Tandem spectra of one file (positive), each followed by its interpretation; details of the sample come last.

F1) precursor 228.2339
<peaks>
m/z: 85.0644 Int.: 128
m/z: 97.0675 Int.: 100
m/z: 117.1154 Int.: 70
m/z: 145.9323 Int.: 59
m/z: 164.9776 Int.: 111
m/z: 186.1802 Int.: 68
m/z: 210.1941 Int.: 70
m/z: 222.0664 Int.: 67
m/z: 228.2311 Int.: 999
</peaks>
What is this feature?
Best ion formula, uncertain: C14H30NO+. A better scan would help confirm this. Eluted at 382 s.

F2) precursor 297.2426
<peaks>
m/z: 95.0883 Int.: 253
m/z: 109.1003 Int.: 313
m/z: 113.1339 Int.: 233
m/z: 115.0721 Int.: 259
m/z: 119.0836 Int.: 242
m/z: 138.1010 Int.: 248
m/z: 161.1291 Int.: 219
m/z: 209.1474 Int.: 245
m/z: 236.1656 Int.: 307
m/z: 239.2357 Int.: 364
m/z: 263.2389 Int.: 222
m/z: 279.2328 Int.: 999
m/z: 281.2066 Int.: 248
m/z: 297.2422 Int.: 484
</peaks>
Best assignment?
C18H33O3+; most likely C18H32O3 as [M+H]+. No structure assigned. Eluted at 375 s.

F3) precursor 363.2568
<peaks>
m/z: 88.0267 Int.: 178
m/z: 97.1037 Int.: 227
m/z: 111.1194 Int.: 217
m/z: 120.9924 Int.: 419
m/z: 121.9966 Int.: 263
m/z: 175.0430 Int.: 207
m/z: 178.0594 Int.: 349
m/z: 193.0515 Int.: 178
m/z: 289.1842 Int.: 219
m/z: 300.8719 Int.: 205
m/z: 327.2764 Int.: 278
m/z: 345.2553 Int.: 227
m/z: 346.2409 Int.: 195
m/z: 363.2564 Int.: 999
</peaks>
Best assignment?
Best ion formula, uncertain: C19H39O4S+. A better scan would help confirm this. Some main peaks are unassigned, so the spectrum may be mixed. Eluted at 384 s.

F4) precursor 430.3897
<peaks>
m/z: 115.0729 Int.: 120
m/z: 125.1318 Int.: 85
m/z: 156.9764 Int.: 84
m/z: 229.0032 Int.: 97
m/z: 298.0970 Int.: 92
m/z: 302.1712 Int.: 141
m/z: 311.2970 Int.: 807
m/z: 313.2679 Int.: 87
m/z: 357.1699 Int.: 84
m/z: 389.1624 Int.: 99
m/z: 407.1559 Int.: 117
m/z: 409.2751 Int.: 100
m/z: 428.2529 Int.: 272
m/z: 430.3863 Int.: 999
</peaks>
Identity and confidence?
Best ion formula, uncertain: C25H52NO4+. Eluted at 385 s.

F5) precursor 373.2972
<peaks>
m/z: 96.0811 Int.: 97
m/z: 130.0071 Int.: 79
m/z: 137.1380 Int.: 118
m/z: 169.0154 Int.: 80
m/z: 253.2168 Int.: 107 [C16H29O2+]
m/z: 263.2273 Int.: 104
m/z: 263.2532 Int.: 87
m/z: 271.1541 Int.: 82
m/z: 281.2415 Int.: 130
m/z: 299.2604 Int.: 179
m/z: 312.2208 Int.: 133
m/z: 355.2838 Int.: 999 [C21H39O4+ (loss of H2O)]
m/z: 356.2870 Int.: 142
m/z: 371.2704 Int.: 208
</peaks>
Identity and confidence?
C21H41O5+; most likely C21H40O5 as [M+H]+. No structure assigned. A better scan would help confirm this. Eluted at 376 s.

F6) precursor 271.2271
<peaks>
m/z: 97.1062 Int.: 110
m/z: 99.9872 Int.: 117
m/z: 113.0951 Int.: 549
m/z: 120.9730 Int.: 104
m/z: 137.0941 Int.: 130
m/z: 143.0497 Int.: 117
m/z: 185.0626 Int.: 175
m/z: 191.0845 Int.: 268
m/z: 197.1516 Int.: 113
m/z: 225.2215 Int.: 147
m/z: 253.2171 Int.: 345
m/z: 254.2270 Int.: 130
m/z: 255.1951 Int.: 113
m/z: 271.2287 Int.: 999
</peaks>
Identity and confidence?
Best ion formula, uncertain: C16H31O3+. Eluted at 356 s.

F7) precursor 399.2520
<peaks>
m/z: 101.0963 Int.: 204 [C6H13O+]
m/z: 199.0726 Int.: 260 [C6H16O5P+]
m/z: 222.9776 Int.: 92
m/z: 255.2291 Int.: 111
m/z: 299.1621 Int.: 999 [C12H28O6P+]
m/z: 300.1593 Int.: 132
m/z: 315.1747 Int.: 98
m/z: 339.2437 Int.: 103
m/z: 349.8222 Int.: 109
m/z: 357.0914 Int.: 166
m/z: 357.1496 Int.: 447
m/z: 359.1361 Int.: 93
m/z: 397.2525 Int.: 172
m/z: 399.2490 Int.: 719 [precursor]
</peaks>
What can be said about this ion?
[M+H]+ of C18H39O7P; best candidate, uncertain: Tri(butoxyethyl)phosphate, CCCCOCCOP(=O)(OCCOCCCC)OCCOCCCC. Eluted at 365 s.
Candidates for C18H39O7P [M+H]+, with the chance of each: Tri(butoxyethyl)phosphate, CCCCOCCOP(=O)(OCCOCCCC)OCCOCCCC: 69%; tris[1-(2-methylpropoxy)ethyl] phosphate, CC(C)COC(C)OP(=O)(OC(C)OCC(C)C)OC(C)OCC(C)C: 6%; not listed: 25%

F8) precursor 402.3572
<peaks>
m/z: 223.0997 Int.: 86
m/z: 223.1647 Int.: 90
m/z: 279.1175 Int.: 97
m/z: 283.2615 Int.: 999 [C18H35O2+]
m/z: 284.2646 Int.: 127
m/z: 293.1844 Int.: 72
m/z: 309.1796 Int.: 84
m/z: 329.1963 Int.: 80
m/z: 343.2274 Int.: 87
m/z: 359.1604 Int.: 75
m/z: 360.1945 Int.: 70
m/z: 363.1192 Int.: 74
m/z: 367.1022 Int.: 84
m/z: 402.3555 Int.: 427 [precursor]
</peaks>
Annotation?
[M]+ of C23H48NO4; a weak lead is 2-hexadecanoyloxyethyl-bis(2-hydroxyethyl)-methylazanium, CCCCCCCCCCCCCCCC(=O)OCC[N+](C)(CCO)CCO or something close to it. A better scan would help confirm this. Eluted at 356 s.
Candidates, with the chance of each: 2-hexadecanoyloxyethyl-bis(2-hydroxyethyl)-methylazanium, CCCCCCCCCCCCCCCC(=O)OCC[N+](C)(CCO)CCO as [M]+: 64%; 2-[2-[2-(methylamino)ethoxy]ethoxy]ethyl hexadecanoate, CCCCCCCCCCCCCCCC(=O)OCCOCCOCCNC as [M+H]+: 3%; not listed: 33%

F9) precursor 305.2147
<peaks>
m/z: 85.1004 Int.: 417 [C6H13+]
m/z: 99.1188 Int.: 202
m/z: 113.1366 Int.: 124
m/z: 119.0155 Int.: 999 [C4H7O2S+]
m/z: 127.1508 Int.: 120
m/z: 137.0282 Int.: 293
m/z: 162.0613 Int.: 130
m/z: 169.1985 Int.: 176
m/z: 195.0941 Int.: 115
m/z: 235.1667 Int.: 159
m/z: 241.2164 Int.: 693 [C15H29O2+ (loss of CH4OS)]
m/z: 242.2129 Int.: 115
m/z: 287.2366 Int.: 127
m/z: 305.2162 Int.: 858 [precursor]
</peaks>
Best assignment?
C16H33O3S+; most likely C16H32O3S as [M+H]+. No structure assigned. A better scan would help confirm this. Eluted at 388 s.

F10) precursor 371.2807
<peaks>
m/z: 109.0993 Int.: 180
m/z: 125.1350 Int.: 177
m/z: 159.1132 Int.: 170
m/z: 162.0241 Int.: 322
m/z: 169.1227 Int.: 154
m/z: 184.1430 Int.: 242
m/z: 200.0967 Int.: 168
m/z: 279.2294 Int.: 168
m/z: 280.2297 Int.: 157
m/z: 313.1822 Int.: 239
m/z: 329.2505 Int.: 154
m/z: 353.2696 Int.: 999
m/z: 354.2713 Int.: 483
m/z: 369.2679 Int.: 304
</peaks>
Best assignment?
Best ion formula, uncertain: C21H39O5+. A better scan would help confirm this. Some main peaks are unassigned, so the spectrum may be mixed. Eluted at 357 s.

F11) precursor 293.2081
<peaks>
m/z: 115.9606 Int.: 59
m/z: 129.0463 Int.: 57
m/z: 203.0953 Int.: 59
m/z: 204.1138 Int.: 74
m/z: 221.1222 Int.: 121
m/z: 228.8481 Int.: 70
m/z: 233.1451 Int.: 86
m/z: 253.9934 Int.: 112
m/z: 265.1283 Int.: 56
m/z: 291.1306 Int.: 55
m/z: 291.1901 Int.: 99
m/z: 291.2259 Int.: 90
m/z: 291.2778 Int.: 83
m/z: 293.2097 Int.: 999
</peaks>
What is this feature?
Best ion formula, uncertain: C16H30NaO3+. Another ion of the same compound would help confirm this. Eluted at 351 s.

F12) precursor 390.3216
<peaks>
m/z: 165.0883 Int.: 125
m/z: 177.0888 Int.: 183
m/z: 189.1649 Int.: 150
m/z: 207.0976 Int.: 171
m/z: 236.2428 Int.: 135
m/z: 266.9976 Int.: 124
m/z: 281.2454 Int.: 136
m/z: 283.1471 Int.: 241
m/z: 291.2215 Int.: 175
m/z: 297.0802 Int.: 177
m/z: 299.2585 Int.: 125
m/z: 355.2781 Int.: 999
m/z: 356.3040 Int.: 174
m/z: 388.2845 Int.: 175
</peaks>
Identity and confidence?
Best ion formula, uncertain: C21H44NO5+. Some main peaks are unassigned, so the spectrum may be mixed. Eluted at 375 s.

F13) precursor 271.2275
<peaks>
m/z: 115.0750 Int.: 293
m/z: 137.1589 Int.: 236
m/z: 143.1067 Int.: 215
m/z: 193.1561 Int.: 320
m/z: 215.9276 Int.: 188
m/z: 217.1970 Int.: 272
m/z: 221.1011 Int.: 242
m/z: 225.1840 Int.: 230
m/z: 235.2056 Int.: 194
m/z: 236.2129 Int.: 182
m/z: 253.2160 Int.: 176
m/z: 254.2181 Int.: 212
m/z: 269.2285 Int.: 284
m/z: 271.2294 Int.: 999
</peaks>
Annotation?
Precursor loses H2O to 253.2160, 2 H2O to 235.2056, C2H6O to 225.1840. Eluted at 354 s.

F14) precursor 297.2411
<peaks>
m/z: 123.1188 Int.: 109
m/z: 137.0946 Int.: 124
m/z: 155.1494 Int.: 140
m/z: 169.1222 Int.: 317 [C10H17O2+]
m/z: 170.1256 Int.: 238
m/z: 177.1265 Int.: 123
m/z: 197.1915 Int.: 92
m/z: 209.1631 Int.: 125
m/z: 219.2090 Int.: 113 [C16H27+ (loss of C2H6O3)]
m/z: 251.2292 Int.: 97
m/z: 254.0019 Int.: 97
m/z: 279.2319 Int.: 999 [C18H31O2+ (loss of H2O)]
m/z: 280.1443 Int.: 118
m/z: 280.2395 Int.: 99
</peaks>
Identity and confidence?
C18H33O3+; most likely C18H32O3 as [M+H]+. No structure assigned. A better scan would help confirm this. Eluted at 376 s.

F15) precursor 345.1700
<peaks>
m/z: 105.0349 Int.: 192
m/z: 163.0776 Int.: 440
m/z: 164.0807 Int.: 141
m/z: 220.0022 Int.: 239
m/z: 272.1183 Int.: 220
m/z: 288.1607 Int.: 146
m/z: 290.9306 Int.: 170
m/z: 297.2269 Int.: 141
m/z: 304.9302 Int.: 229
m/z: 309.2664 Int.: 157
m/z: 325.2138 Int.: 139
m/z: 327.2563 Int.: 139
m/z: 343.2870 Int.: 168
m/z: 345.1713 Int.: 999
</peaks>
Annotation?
Best ion formula, uncertain: C20H25O5+. Some main peaks are unassigned, so the spectrum may be mixed. Eluted at 360 s.

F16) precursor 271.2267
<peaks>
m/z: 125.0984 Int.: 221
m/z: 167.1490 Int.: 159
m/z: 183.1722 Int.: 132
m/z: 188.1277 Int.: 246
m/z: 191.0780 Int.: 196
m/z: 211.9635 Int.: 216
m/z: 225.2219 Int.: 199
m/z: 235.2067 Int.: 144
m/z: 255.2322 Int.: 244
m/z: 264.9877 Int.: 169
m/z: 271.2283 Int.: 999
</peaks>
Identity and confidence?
Best ion formula, uncertain: C16H31O3+. A better scan would help confirm this. Eluted at 351 s.

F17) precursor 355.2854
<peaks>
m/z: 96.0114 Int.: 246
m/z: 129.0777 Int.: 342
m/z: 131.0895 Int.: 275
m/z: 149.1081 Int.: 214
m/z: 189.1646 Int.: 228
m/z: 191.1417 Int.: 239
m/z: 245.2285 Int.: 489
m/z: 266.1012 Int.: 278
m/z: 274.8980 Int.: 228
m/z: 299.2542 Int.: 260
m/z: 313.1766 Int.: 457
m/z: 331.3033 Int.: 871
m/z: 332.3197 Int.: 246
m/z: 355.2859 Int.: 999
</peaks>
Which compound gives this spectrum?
Best ion formula, uncertain: C21H39O4+. A better scan would help confirm this. Some main peaks are unassigned, so the spectrum may be mixed. Eluted at 375 s.

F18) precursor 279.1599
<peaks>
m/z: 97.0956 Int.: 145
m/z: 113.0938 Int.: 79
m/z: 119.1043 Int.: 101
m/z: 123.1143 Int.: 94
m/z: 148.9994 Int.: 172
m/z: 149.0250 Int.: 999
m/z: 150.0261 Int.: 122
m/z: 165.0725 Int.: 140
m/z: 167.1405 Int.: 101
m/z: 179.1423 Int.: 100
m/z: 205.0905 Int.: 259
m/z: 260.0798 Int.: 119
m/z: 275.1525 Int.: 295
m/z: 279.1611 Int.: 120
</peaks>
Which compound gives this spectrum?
The ion is C16H23O4+. Some main peaks are unassigned, so the spectrum may be mixed. Eluted at 374 s.

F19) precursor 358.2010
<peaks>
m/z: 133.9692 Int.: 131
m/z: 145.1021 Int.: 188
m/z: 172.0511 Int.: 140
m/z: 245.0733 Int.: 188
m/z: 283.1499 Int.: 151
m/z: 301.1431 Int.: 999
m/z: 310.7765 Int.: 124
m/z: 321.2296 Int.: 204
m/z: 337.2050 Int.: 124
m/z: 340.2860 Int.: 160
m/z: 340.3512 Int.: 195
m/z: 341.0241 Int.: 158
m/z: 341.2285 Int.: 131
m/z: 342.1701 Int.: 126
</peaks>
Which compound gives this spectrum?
Best ion formula, uncertain: C21H28NO4+. A better scan would help confirm this. Eluted at 370 s.

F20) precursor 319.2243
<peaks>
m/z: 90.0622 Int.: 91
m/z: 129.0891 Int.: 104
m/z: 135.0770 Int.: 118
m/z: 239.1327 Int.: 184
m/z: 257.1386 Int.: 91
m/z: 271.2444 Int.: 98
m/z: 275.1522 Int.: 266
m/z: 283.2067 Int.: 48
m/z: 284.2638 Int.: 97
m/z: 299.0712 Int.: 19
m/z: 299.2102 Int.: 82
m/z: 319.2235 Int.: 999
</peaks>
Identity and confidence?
Best ion formula, uncertain: C18H32NaO3+. Another ion of the same compound would help confirm this. Eluted at 374 s.

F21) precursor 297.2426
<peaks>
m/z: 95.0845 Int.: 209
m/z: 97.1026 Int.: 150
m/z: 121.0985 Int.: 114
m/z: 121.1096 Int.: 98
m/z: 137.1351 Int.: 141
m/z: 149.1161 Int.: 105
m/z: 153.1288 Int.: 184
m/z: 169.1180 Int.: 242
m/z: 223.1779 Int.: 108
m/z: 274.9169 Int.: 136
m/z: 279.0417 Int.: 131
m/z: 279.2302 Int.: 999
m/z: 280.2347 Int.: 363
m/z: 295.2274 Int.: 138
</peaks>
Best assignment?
The ion is C18H33O3+. Eluted at 378 s.

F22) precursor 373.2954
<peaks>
m/z: 95.0897 Int.: 88
m/z: 105.0045 Int.: 109
m/z: 109.0990 Int.: 144
m/z: 139.1481 Int.: 157 [C10H19+]
m/z: 179.1811 Int.: 97
m/z: 191.1795 Int.: 94 [C14H23+]
m/z: 245.2253 Int.: 89 [C18H29+]
m/z: 281.2536 Int.: 111
m/z: 321.0240 Int.: 93
m/z: 355.1088 Int.: 148
m/z: 355.2856 Int.: 999 [C21H39O4+ (loss of H2O)]
m/z: 356.2862 Int.: 101
m/z: 358.2216 Int.: 92
m/z: 373.2903 Int.: 173 [precursor]
</peaks>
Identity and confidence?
Best ion formula, uncertain: C21H41O5+. Eluted at 379 s.

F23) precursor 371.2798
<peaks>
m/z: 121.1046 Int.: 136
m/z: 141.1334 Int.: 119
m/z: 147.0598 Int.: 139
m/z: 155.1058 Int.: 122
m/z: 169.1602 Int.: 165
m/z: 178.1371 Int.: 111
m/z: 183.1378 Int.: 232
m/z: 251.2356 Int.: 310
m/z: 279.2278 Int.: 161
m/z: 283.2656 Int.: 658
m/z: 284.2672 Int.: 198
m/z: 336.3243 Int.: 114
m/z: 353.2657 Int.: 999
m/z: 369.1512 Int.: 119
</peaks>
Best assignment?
Best ion formula, uncertain: C21H39O5+. A better scan would help confirm this. Eluted at 360 s.

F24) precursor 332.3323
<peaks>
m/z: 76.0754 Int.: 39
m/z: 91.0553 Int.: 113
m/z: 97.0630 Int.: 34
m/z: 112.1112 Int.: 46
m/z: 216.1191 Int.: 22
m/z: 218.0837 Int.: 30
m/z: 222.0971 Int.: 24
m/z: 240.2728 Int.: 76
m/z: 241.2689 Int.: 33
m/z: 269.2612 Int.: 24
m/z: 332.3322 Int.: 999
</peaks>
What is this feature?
The ion is C23H42N+. Eluted at 361 s.

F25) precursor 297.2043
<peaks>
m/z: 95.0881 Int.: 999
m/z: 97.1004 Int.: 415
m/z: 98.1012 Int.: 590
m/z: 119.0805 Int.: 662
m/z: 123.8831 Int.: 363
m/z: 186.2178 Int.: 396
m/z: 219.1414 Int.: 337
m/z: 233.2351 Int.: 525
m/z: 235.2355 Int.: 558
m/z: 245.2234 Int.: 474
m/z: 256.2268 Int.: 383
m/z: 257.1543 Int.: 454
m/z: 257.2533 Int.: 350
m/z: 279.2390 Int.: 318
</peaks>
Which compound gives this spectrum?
Low-mass fragments fit 119.0805 C4H11N2O2+, 97.1004 C7H13+. Eluted at 350 s.

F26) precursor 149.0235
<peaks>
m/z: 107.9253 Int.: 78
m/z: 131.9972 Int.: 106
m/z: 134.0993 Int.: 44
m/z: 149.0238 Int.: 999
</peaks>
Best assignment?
Best ion formula, uncertain: C8H5O3+. A better scan would help confirm this. Eluted at 370 s.

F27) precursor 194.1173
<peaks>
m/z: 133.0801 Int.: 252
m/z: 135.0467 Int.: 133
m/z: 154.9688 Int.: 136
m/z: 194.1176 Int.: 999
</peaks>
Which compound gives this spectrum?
Best ion formula, uncertain: C11H16NO2+. Eluted at 353 s.

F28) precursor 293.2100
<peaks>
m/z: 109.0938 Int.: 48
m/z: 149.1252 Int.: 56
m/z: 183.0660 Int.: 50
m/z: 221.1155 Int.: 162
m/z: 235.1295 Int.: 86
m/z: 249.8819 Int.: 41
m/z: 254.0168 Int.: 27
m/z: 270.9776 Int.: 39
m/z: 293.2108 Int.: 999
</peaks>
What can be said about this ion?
Best ion formula, uncertain: C16H30NaO3+. Another ion of the same compound would help confirm this. Eluted at 352 s.

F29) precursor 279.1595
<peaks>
m/z: 149.0233 Int.: 999 [C8H5O3+]
m/z: 150.0266 Int.: 104
m/z: 167.0368 Int.: 21
m/z: 205.0867 Int.: 145 [C12H13O3+ (loss of C4H10O)]
m/z: 206.0885 Int.: 26
m/z: 223.0984 Int.: 36
m/z: 279.1636 Int.: 62
</peaks>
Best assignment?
[M+H]+ of C16H22O4; a weak lead is Dibutyl phthalate, CCCCOC(=O)c1ccccc1C(=O)OCCCC or something close to it. Likely class: Benzene and substituted derivatives. Eluted at 369 s.
Candidates for C16H22O4 [M+H]+, with the chance of each: Dibutyl phthalate, CCCCOC(=O)c1ccccc1C(=O)OCCCC: 51%; Diisobutyl phthalate, CC(C)COC(=O)c1ccccc1C(=O)OCC(C)C: 15%; MEHP, CCCCC(CC)COC(=O)c1ccccc1C(=O)O: 3%; not listed: 31%

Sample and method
Organism: Homo sapiens
Acquired on: maXis
Preparation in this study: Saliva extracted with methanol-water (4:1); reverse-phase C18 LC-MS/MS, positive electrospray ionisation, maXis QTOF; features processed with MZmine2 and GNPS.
Extract: methanol-water (4:1)
Material: saliva
Clinical group: healthy, caries free
Dentition stage: Primary
Method: C18 reverse phase, ESI positive, maXis
Dataset: Children Saliva
